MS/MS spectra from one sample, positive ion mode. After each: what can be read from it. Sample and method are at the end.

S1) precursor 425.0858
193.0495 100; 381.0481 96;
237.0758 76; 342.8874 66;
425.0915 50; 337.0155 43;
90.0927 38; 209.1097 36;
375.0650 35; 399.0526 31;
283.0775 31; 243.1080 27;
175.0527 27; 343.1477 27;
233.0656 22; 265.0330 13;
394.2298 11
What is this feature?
The ion is C20H18NaO9+. This ion alone may not settle the call. It comes off at 12.8 min.

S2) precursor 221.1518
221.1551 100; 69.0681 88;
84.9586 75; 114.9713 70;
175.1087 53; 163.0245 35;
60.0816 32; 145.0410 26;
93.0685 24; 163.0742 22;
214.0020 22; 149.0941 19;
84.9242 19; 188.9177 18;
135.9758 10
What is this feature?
Precursor loses C2H6O to 175.1087. It comes off at 12.9 min.

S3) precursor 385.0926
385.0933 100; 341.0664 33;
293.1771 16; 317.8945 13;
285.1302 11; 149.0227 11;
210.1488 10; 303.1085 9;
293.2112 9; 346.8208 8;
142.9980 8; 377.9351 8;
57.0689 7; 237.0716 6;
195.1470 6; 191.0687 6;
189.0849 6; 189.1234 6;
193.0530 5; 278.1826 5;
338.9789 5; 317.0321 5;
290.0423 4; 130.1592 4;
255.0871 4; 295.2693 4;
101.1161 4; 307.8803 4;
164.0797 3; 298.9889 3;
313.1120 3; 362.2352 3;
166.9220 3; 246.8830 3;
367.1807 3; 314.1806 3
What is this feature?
Not annotated. It comes off at 12.8 min.

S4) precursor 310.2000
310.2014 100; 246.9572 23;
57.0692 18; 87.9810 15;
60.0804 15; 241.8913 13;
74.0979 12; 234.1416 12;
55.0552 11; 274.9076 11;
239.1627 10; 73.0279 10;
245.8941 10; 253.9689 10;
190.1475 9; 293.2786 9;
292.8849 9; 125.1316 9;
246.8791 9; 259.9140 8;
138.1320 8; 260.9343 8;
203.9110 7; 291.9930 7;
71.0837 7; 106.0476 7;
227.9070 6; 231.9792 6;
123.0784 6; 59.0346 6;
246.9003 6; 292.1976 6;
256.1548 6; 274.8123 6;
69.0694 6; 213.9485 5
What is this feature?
No confident match or formula. It comes off at 13.0 min.

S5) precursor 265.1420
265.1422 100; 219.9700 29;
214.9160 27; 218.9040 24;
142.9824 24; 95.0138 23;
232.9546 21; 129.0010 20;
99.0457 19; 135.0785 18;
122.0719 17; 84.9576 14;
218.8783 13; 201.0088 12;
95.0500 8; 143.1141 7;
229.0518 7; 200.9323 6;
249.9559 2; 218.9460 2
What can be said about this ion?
No confident match or formula. It comes off at 12.6 min.

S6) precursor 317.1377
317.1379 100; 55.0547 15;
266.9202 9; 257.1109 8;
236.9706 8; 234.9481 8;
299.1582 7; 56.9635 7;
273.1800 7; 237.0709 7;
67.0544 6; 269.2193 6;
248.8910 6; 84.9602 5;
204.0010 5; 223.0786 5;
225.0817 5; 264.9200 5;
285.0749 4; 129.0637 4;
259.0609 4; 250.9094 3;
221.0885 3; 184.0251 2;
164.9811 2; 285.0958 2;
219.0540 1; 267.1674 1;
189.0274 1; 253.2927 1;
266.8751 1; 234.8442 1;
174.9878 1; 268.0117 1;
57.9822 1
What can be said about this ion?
Ion formula probably C16H22NaO5+. It comes off at 12.7 min.

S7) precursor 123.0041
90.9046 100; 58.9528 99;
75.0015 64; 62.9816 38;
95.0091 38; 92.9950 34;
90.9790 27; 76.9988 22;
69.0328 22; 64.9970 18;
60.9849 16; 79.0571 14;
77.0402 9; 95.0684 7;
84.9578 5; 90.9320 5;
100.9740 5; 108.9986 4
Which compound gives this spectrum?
Precursor loses CO to 95.0091, CH2O2 to 76.9988, CH4S to 75.0015, C2H4O2 to 62.9816. It comes off at 12.6 min.

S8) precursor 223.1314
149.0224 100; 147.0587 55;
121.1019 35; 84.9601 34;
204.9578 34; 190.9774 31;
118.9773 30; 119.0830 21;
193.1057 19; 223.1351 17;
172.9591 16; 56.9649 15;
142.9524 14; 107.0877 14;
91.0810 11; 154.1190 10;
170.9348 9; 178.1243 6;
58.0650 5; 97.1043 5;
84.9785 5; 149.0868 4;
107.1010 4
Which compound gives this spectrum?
Ion formula probably C11H20NaO3+. This spectrum alone may not be enough to confirm it. Much of the strong signal is not assigned to this ion. It comes off at 12.9 min.

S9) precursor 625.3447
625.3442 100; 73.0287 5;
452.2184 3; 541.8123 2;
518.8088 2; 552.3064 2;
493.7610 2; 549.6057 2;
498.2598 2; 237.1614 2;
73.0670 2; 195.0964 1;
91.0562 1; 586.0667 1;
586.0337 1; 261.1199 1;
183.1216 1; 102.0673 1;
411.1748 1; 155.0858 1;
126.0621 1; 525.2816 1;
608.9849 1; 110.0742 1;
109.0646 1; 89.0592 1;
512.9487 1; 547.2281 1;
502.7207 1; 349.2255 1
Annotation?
Unassigned. It comes off at 12.8 min.

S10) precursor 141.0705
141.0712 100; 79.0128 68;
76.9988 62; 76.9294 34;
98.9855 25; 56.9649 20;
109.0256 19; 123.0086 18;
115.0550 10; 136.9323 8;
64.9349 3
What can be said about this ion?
The ion is C11H9+. Possibly formed in the source. Much of the strong signal is not assigned to this ion. It comes off at 12.8 min.

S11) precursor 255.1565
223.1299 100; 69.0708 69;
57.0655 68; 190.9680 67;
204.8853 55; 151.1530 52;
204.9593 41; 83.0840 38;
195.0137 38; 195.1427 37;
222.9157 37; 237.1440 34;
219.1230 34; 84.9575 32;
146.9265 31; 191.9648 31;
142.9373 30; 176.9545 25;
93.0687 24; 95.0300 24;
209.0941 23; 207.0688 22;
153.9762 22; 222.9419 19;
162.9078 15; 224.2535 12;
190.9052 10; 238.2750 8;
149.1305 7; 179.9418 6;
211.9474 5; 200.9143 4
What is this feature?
Precursor loses CH4O to 223.1299. It comes off at 12.9 min.

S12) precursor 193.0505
149.0237 100 "C8H5O3+ (C2H4O lost)"; 193.0505 83 "C10H9O4+ precursor";
121.0299 32; 84.9596 16;
161.0466 9; 82.9500 9;
164.8712 8; 131.0108 8;
128.9616 7; 161.0193 7;
147.0005 6; 56.9627 5;
174.9526 4
Which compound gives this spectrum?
Likely formula C10H8O4 ([M+H]+, ion C10H9O4+). Estimated probability 0.73. It comes off at 13.0 min.
Chance of each structure for C10H8O4 [M+H]+: 5-hydroxy-4-methoxy-1-benzofuran-2-carbaldehyde, COc1c(O)ccc2oc(C=O)cc12: 0.11; CC1OC(=O)c2cccc(c2)C(=O)O1: 0.08; 2-ethenoxycarbonylbenzoic acid, C=COC(=O)c1ccccc1C(=O)O: 0.06; ethenyl 2-formyloxybenzoate, C=COC(=O)c1ccccc1OC=O: 0.03; other: 0.72

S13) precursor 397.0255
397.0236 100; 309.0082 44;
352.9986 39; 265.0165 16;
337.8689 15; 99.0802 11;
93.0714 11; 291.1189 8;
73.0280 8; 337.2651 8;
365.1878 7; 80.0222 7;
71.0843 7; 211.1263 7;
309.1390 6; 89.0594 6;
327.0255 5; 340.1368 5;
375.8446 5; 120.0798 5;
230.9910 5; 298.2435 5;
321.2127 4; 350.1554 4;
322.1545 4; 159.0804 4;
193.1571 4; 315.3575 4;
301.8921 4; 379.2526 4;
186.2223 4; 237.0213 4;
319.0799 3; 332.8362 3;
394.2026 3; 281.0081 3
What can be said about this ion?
No annotation. It comes off at 13.0 min.

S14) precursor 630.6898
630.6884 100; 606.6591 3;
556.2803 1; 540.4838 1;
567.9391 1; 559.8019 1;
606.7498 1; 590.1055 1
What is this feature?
Reads as inorganic or metal-containing ion. Estimated probability 0.65. It comes off at 12.7 min.

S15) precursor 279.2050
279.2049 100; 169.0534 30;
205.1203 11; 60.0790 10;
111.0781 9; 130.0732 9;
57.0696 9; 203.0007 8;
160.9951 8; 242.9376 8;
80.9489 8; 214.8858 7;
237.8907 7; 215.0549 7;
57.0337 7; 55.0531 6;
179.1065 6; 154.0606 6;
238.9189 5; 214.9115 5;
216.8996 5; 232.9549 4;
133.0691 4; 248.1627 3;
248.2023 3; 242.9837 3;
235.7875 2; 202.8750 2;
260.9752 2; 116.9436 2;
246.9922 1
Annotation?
Precursor loses CH5N to 248.1627. It comes off at 12.8 min.

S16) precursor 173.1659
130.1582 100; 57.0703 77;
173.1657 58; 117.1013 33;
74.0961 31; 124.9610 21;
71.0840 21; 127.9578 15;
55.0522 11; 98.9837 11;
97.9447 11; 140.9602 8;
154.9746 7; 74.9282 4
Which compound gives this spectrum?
Ion formula probably C9H21N2O+. This spectrum alone may not be enough to confirm it. It comes off at 12.7 min.

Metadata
Organism or sample type: Mus musculus
MS platform: 6545 Q-TOF LC/MS
Sample metadata: extract: chloroform-methanol-water (1:3:1); health: ARDS (acute respiratory distress syndrome); latitude and longitude as deposited: 40.00 N, 83.02 W; treatment: sham; material: bronchoalveolar lavage fluid
Data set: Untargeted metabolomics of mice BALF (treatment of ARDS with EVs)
